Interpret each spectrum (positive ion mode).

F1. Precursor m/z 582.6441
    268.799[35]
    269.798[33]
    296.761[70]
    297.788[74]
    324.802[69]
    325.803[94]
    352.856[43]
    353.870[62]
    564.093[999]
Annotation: Reads as inorganic or metal-containing ion. RT = 69.9 min

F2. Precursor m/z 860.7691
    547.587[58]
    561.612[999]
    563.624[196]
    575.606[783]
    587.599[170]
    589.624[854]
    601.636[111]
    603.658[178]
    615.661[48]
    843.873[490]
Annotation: Composition C54H102NO6+; not identified further. A better scan would help confirm this. RT = 70.2 min

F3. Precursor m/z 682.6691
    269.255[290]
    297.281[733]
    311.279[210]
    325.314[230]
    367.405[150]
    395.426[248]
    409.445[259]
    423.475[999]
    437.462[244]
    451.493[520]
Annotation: Tentative composition C43H88NO4+. RT = 70.5 min

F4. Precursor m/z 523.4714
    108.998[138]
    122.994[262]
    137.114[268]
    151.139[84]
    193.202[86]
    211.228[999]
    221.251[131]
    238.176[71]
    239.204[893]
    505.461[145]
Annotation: Composition C33H63O4+; not identified further. A better scan would help confirm this. RT = 69.6 min

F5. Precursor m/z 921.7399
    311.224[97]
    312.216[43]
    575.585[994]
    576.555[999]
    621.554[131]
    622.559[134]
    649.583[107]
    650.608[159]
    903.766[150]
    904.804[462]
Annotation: Tentative composition C54H102N2O7P+. This ion alone may not settle the call. RT = 69.3 min

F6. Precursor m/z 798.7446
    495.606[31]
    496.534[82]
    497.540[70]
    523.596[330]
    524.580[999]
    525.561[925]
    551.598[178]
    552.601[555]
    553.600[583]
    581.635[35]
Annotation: Tentative composition C49H98NO6+. What was isolated is the M+2 isotope of that ion. RT = 70.4 min

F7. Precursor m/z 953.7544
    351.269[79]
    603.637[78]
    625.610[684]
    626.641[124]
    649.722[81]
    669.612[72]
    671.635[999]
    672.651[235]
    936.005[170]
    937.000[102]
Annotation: Composition C61H102NaO6+; not identified further. A better scan would help confirm this. RT = 70.3 min

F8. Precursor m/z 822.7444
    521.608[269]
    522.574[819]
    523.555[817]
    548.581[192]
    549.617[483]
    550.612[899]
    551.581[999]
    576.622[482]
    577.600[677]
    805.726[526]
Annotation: Tentative composition C51H98NO6+. What was isolated is the M+2 isotope of that ion. RT = 69.6 min

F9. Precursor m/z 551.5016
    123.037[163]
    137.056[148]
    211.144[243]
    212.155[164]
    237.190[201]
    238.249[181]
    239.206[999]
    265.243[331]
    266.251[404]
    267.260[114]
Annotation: Tentative composition C35H67O4+. A better scan would help confirm this. RT = 70.4 min

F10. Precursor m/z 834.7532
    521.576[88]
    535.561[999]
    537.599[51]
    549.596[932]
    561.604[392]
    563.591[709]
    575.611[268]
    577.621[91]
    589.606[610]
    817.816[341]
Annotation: Composition C52H100NO6+; not identified further. A better scan would help confirm this. RT = 70.0 min

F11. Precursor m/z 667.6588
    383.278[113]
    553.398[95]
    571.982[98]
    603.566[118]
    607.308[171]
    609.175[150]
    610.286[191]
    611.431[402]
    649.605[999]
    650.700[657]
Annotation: Tentative composition C43H87O4+. A better scan would help confirm this. RT = 69.5 min

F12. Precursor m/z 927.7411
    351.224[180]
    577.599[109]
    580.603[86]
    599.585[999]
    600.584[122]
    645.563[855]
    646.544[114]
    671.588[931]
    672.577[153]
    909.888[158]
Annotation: Composition C59H100NaO6+; not identified further. A better scan would help confirm this. RT = 70.2 min

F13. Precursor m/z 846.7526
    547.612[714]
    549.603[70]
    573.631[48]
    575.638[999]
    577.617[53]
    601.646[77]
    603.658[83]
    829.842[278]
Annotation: Tentative composition C53H100NO6+. A better scan would help confirm this. RT = 69.7 min.
Peak formulas, by exact mass: 573.631 = C41H81+

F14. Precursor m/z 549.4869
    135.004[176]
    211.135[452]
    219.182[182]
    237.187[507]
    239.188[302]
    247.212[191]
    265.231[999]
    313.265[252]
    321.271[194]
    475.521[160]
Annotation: Composition C35H65O4+; not identified further. A better scan would help confirm this. RT = 69.6 min

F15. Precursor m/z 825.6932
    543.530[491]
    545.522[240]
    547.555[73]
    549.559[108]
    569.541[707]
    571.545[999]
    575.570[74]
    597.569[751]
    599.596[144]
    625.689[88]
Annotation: Composition C51H94NaO6+; not identified further. A better scan would help confirm this. RT = 69.8 min

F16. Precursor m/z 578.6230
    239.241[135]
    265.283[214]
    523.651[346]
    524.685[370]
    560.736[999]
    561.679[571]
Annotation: Reads as inorganic or metal-containing ion. RT = 69.5 min

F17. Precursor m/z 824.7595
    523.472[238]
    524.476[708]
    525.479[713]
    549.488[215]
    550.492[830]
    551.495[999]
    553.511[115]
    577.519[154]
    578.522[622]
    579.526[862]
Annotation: Not annotated. RT = 70.3 min

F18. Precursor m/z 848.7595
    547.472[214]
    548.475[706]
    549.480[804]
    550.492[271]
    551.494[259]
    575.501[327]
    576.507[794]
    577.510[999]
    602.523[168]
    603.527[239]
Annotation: Composition C53H100NO6+; not identified further. What was isolated is the M+2 isotope of that ion. RT = 69.7 min

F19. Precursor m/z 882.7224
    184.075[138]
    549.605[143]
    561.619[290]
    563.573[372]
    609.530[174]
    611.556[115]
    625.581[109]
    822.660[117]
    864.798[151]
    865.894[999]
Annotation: Tentative composition C52H99NO7P+. What was isolated is the M+2 isotope of that ion. RT = 69.3 min

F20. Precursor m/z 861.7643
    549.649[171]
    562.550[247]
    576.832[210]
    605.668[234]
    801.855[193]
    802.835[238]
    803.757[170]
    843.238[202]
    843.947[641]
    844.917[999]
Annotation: Tentative composition C53H101N2O6+. This ion alone may not settle the call. RT = 69.8 min

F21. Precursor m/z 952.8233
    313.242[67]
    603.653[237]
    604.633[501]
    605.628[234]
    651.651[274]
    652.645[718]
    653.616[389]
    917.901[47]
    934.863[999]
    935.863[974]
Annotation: Tentative composition C61H108NO6+. What was isolated is the M+2 isotope of that ion. RT = 70.5 min

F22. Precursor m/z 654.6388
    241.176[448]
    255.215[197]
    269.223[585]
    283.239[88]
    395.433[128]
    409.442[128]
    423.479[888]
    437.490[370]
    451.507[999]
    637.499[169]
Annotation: Tentative composition C41H84NO4+. RT = 69.7 min

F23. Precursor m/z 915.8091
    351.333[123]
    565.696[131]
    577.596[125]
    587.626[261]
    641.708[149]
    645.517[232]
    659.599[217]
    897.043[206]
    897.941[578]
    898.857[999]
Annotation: Tentative composition C57H107N2O6+. This ion alone may not settle the call. RT = 70.6 min

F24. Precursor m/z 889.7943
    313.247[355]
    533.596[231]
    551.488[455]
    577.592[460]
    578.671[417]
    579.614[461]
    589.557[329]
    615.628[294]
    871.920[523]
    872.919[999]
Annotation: Tentative composition C55H105N2O6+. This ion alone may not settle the call. RT = 70.4 min

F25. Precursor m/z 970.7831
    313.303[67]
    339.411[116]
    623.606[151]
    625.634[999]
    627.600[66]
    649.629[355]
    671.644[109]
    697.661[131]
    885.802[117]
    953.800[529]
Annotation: Tentative composition C63H104NO6+. RT = 69.4 min

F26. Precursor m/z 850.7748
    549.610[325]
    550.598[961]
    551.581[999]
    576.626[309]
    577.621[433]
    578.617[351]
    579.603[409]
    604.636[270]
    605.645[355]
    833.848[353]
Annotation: Tentative composition C53H102NO6+. What was isolated is the M+2 isotope of that ion. RT = 70.4 min

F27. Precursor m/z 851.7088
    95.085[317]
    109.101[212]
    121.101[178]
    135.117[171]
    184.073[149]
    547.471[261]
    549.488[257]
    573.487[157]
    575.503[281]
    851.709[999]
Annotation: By mass alone: 135.117 C10H15+, 121.101 C9H13+, 109.101 C8H13+, 95.085 C7H11+. RT = 69.9 min

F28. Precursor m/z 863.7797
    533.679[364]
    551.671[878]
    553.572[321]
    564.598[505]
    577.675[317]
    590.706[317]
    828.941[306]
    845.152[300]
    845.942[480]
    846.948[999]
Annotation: Tentative composition C53H103N2O6+. This ion alone may not settle the call. RT = 70.4 min

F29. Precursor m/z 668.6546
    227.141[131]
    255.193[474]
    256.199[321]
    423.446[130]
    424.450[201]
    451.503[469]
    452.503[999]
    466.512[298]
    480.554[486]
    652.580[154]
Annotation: Tentative composition C42H86NO4+. RT = 70.2 min

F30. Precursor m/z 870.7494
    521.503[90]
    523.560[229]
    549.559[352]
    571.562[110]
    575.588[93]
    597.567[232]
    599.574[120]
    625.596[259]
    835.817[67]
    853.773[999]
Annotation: Tentative composition C55H100NO6+. A better scan would help confirm this. Much of the strong signal is not assigned to this ion. RT = 69.4 min

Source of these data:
Species: Homo sapiens
Acquired on: LTQ Orbitrap Velos
Run details: material: Calu-3 2B4 cells; time: 7 hours; method: lipidomics, positive mode; treatment: MERS-CoV delta35 mutant infection
Dataset: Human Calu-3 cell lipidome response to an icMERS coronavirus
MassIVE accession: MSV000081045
